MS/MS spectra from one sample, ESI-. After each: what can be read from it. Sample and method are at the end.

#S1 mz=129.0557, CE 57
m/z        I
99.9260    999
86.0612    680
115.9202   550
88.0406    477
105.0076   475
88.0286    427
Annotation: Composition C6H9O3-; not identified further. A better scan would help confirm this. Some main peaks are unassigned, so the spectrum may be mixed. Eluted at 68 s.

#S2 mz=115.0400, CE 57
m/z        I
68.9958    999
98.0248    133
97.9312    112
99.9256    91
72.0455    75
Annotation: Ion formula probably C5H7O3-. Some main peaks are unassigned, so the spectrum may be mixed. The spectrum may be mixed. Eluted at 68 s.

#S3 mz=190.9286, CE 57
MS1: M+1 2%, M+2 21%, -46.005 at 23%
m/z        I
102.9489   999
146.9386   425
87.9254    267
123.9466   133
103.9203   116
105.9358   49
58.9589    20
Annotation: Likely inorganic or metal-containing ion. Estimated probability 0.80. Eluted at 68 s.

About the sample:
Organism listed for the study: Eggerthella lenta
MS platform: Thermo Q Exactive HF hybrid Orbitrap
Run details: arg group: R; time point: TP4; strain: 2243; sample: R_2243_TP4i_2; chromatography: HILIC; ACQUITY UPLC BEH Amide (150 x 2.1mm,1.7um); time: 56
Title: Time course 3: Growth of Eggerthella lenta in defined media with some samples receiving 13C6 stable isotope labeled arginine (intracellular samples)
